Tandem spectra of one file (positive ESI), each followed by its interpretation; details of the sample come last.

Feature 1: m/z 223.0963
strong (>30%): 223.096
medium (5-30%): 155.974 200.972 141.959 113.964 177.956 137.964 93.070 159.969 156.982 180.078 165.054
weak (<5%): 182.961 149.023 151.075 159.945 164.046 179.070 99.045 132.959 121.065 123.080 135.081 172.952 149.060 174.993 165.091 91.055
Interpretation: Tentative composition C12H15O4+. The call may need more than this one scan. Eluted at 2.3 min.

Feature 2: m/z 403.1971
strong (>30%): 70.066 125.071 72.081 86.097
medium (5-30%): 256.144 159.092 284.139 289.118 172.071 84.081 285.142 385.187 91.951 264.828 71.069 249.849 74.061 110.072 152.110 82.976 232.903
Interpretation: [M+H]+ of C20H26N4O5; probably CC(O)C(NC(=O)C(Cc1c[nH]c2ccccc12)NC(=O)C1CCCN1)C(=O)O or a near isomer. Eluted at 2.1 min.
Peak formulas, by exact mass: m/z 70.066 C4H8N+; m/z 72.081 C4H10N+; m/z 74.061 C3H8NO+; m/z 84.081 C5H10N+; m/z 86.097 C5H12N+; m/z 110.072 C5H8N3+; m/z 125.071 C6H9N2O+; m/z 159.092 C10H11N2+; m/z 172.071 C6H10N3O3+; m/z 256.144 C15H18N3O+; m/z 284.139 C16H18N3O2+; m/z 289.118 C15H17N2O4+; m/z 385.187 C20H25N4O4+ (H2O lost)
Ranked candidates for C20H26N4O5 [M+H]+: CC(O)C(NC(=O)C(Cc1c[nH]c2ccccc12)NC(=O)C1CCCN1)C(=O)O, p=0.73; not listed, p=0.27

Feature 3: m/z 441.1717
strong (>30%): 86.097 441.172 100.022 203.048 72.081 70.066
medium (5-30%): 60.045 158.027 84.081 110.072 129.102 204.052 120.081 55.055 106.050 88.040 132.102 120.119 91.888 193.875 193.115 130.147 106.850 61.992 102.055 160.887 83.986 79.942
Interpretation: Low-mass fragments fit 132.102 C6H14NO2+, 129.102 C6H13N2O+, 120.081 C8H10N+, 110.072 C5H8N3+, 106.050 C3H8NO3+, 102.055 C4H8NO2+, 88.040 C3H6NO2+, 86.097 C5H12N+, 84.081 C5H10N+. Possible markers: 86.097 (leucine or isoleucine immonium). Eluted at 2.3 min.

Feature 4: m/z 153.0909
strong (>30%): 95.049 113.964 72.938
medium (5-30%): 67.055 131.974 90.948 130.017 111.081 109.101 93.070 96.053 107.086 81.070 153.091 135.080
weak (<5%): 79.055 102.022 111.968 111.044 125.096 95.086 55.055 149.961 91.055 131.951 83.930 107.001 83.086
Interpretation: C9H13O2+; most likely C9H12O2 as [M+H]+. No structure assigned. Much of the strong signal is not assigned to this ion. Eluted at 2.3 min.

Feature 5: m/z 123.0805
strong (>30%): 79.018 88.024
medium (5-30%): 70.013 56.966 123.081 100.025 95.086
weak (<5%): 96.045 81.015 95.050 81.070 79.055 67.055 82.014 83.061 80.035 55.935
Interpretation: C8H11O+; most likely C8H10O as [M+H]+. No structure assigned. Eluted at 2.3 min.

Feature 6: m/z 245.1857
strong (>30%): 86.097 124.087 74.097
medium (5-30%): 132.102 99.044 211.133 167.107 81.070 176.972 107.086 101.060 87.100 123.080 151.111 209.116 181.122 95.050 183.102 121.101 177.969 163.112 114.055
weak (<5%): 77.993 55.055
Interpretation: Tentative composition C12H25N2O3+. Eluted at 2.3 min.
Peak formulas, by exact mass: m/z 55.055 C4H7+; m/z 74.097 C4H12N+; m/z 81.070 C6H9+; m/z 86.097 C5H12N+; m/z 95.050 C6H7O+; m/z 99.044 C5H7O2+; m/z 101.060 C5H9O2+; m/z 107.086 C8H11+; m/z 114.055 C5H8NO2+; m/z 121.101 C9H13+; m/z 123.080 C8H11O+; m/z 132.102 C6H14NO2+; m/z 151.111 C10H15O+ (C2H10N2O2 lost); m/z 163.112 C11H15O+ (CH10N2O2 lost); m/z 167.107 C10H15O2+ (C2H10N2O lost); m/z 181.122 C11H17O2+ (CH8N2O lost)

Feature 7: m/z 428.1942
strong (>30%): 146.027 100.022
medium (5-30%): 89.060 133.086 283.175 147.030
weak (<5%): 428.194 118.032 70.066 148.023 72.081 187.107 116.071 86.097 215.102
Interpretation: C17H34NO9S+; most likely C17H33NO9S as [M+H]+. No structure assigned. Eluted at 2.2 min.
Peak formulas, by exact mass: m/z 89.060 C4H9O2+; m/z 100.022 C4H6NS+; m/z 133.086 C6H13O3+; m/z 146.027 C5H8NO2S+; m/z 283.175 C12H27O7+; m/z 428.194 C17H34NO9S+ precursor
Ranked candidates for C17H33NO9S [M+H]+: O=C(O)C1CSC(COCCOCCOCCOCCOCCOCCO)N1 (in silico), p=0.22; not listed, p=0.78

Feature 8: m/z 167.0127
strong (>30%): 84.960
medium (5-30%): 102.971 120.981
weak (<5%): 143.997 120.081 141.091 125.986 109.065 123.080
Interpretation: Reads as inorganic or metal-containing ion. Eluted at 2.1 min.

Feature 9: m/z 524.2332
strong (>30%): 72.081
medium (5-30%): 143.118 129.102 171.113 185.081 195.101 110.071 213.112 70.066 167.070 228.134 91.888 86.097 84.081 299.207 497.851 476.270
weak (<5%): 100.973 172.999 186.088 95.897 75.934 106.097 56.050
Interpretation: Tentative composition C22H38NO13+. This scan alone may not settle the call. Eluted at 2.2 min.
Peak formulas, by exact mass: m/z 167.070 C9H11O3+; m/z 185.081 C9H13O4+; m/z 195.101 C11H15O3+; m/z 213.112 C11H17O4+

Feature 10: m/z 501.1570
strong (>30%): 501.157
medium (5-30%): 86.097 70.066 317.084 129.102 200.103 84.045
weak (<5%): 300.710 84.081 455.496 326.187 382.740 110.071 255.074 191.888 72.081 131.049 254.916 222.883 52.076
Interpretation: Low-mass fragments fit 129.102 C6H13N2O+, 110.071 C5H8N3+, 86.097 C5H12N+, 84.081 C5H10N+, 84.045 C4H6NO+. Possible markers: 110.071 (histidine immonium), 86.097 (leucine or isoleucine immonium), 84.081 (lysine or pipecolate immonium). Eluted at 2.2 min.

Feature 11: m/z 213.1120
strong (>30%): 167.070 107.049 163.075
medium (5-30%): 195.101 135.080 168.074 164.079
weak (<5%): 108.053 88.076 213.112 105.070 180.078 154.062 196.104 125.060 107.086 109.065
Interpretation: [M+H]+ of C11H16O4; best candidate, uncertain: 4-(3-hydroxypropyl)-2,6-dimethoxyphenol, COc1cc(CCCO)cc(OC)c1O. Eluted at 2.2 min.
Peak formulas, by exact mass: m/z 107.049 C7H7O+; m/z 135.080 C9H11O+ (C2H6O3 lost); m/z 163.075 C10H11O2+ (CH6O2 lost); m/z 167.070 C9H11O3+ (C2H6O lost); m/z 195.101 C11H15O3+ (H2O lost); m/z 213.112 C11H17O4+ precursor
Ranked candidates for C11H16O4 [M+H]+: 4-(3-hydroxypropyl)-2,6-dimethoxyphenol, COc1cc(CCCO)cc(OC)c1O, p=0.69; not listed, p=0.31

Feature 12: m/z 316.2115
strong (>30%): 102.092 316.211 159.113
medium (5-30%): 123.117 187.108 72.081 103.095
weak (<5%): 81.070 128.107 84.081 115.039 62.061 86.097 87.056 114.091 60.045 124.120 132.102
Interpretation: Tentative composition C16H30NO5+. This scan alone may not settle the call. Eluted at 2.1 min.
Peak formulas, by exact mass: m/z 72.081 C4H10N+; m/z 81.070 C6H9+; m/z 84.081 C5H10N+; m/z 102.092 C5H12NO+; m/z 123.117 C9H15+; m/z 128.107 C7H14NO+; m/z 316.211 C16H30NO5+ precursor

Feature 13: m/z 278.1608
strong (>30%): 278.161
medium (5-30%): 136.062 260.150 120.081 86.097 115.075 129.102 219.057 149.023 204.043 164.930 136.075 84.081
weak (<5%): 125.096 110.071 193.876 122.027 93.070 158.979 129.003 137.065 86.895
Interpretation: Neutral losses: H2O to 260.150. Candidate ion formulas, none certain: C13H20N5O2+, score 0.86. The first would be C13H19N5O2 as [M+H]+. Assuming C13H20N5O2+: main product ions: 260.150 C13H18N5O+, 136.075 C8H10NO+, 136.062 C5H6N5+, 129.102 C6H13N2O+, 125.096 C8H13O+, 120.081 C8H10N+, 115.075 C6H11O2+, 110.071 C5H8N3+, 93.070 C7H9+, 86.097 C5H12N+, 84.081 C5H10N+. Eluted at 2.3 min.

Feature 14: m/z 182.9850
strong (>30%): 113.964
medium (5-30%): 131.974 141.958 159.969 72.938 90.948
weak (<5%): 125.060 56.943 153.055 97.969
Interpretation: Reads as inorganic or metal-containing ion. Eluted at 2.2 min.

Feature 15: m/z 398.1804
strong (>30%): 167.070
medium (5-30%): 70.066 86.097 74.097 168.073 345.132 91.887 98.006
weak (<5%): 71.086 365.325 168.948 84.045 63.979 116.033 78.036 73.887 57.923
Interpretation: C19H28NO8+; most likely C19H24O8 as [M+NH4]+. No structure assigned. Eluted at 2.2 min.
Peak formulas, by exact mass: m/z 71.086 C5H11+; m/z 167.070 C9H11O3+
Ranked candidates for C19H24O8 [M+NH4]+: 1,2-bis(4-hydroxy-3,5-dimethoxyphenyl)propane-1,3-diol, COc1cc(C(O)C(CO)c2cc(OC)c(O)c(OC)c2)cc(OC)c1O, p=0.07; COc1cc(CO)ccc1OC(CO)C(O)c1cc(OC)c(O)c(OC)c1, p=0.04; not listed, p=0.89

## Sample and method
Species: Homo sapiens
Instrument: Q Exactive
Study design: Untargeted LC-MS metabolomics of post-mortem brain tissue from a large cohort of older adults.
Material: brain tissue
Project: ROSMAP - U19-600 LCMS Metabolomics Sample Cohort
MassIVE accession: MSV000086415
